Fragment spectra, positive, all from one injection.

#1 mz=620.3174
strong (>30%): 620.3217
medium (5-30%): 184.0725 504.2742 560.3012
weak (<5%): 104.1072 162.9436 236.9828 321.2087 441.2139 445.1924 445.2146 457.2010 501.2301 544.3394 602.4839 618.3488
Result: Fragments with one fitting formula: 104.1072 C5H14NO+. Ranked ion formulas (unconfirmed): C29H51NO11P+, score 0.13. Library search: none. Eluted at 1.8 min.

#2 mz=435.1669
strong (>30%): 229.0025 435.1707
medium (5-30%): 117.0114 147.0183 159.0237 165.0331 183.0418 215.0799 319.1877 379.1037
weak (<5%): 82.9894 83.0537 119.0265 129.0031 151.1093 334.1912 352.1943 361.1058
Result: Likely formula C19H32O7P2 ([M+H]+, ion C19H33O7P2+). Eluted at 1.9 min.
Possible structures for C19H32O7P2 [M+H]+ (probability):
CC(C)(C)c1ccc(OP2OCC(CO)(COP(O)O)CO2)c(C(C)(C)C)c1 (in silico) (18%)
other (82%)
Fragment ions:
319.1877 C19H27O4+ (H6O3P2 lost)
379.1037 C15H25O7P2+ (C4H8 lost)
435.1707 precursor

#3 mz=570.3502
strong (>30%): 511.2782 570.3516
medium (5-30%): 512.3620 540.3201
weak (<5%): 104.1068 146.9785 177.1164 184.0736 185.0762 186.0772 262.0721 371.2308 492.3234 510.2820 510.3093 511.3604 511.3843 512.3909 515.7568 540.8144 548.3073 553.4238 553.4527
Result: Best ion formula, uncertain: C28H54NNaO7P+. Likely class: Glycerophospholipids. Eluted at 2.0 min.
Fragment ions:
104.1068 C5H14NO+
511.2782 C25H45NaO7P+ (C3H9N lost)
570.3516 precursor

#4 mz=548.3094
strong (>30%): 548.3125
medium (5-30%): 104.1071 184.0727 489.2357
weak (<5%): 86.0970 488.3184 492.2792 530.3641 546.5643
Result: Neutral losses: C3H9N to 489.2357. Fragments with one fitting formula: 104.1071 C5H14NO+. Ranked ion formulas (unconfirmed): C26H46NO11+, score 0.09. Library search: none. Eluted at 2.0 min.

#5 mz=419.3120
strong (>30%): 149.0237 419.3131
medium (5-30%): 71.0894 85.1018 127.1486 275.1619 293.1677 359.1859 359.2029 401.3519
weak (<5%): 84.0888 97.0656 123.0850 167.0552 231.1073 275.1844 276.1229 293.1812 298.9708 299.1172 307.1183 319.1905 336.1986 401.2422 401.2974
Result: Best ion formula, uncertain: C26H43O4+. Eluted at 1.9 min.
Fragment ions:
85.1018 C6H13+
127.1486 C9H19+
149.0237 C8H5O3+
275.1619 C17H23O3+ (C9H20O lost)
319.1905 C19H27O4+ (C7H16 lost)
419.3131 precursor

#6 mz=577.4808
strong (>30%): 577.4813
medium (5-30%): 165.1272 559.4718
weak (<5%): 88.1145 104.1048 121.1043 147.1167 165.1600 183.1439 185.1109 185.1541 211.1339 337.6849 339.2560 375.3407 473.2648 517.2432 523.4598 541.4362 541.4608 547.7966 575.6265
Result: Best ion formula, uncertain: C36H65O5+. Eluted at 1.9 min.
Possible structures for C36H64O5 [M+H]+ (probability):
CC1CC(C)(C)C2CCC3(C)C(CCC4C5(C)CCC(C(C)C(O)CC(O)C(O)C(O)CO)C5CCC43C)C2(C)C1 (10%)
COCC(O)CC1CCCC(C2CCC(C)C3C(O)C4C(C)C5(C)C(O)C(C(C)O)C(C)CC5(C)CC4(C)CC23)C1 (6%)
CC(O)C1C(C)CC2(C)C(OC(O)C3CCC3)C3(C)C(C)C4CCC(C(C)(C)C)C(C)C4C(O)C3C(C)C2(C)C1O (4%)
other (80%)
Fragment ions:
147.1167 C11H15+
165.1272 C11H17O+
185.1541 C11H21O2+
211.1339 C12H19O3+
541.4608 C36H61O3+ (2 H2O lost)
559.4718 C36H63O4+ (H2O lost)
577.4813 precursor

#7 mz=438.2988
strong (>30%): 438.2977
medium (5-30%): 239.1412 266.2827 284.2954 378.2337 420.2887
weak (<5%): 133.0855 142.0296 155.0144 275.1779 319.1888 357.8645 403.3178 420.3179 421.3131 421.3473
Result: Likely the lipid LPE O-16:1 (C21H44NO6P, [M+H]+). Eluted at 2.0 min.
Fragment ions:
266.2827 C18H36N+ (C3H9O6P lost)
284.2954 C18H38NO+ (C3H7O5P lost)
420.2887 C21H43NO5P+ (H2O lost)
438.2977 precursor

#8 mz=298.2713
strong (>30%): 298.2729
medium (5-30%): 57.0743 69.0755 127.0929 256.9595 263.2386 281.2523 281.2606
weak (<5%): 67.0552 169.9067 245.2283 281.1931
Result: Best ion formula, uncertain: C18H36NO2+. A better scan would help confirm this. Eluted at 1.9 min.

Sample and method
Study organism: Homo sapiens
Study: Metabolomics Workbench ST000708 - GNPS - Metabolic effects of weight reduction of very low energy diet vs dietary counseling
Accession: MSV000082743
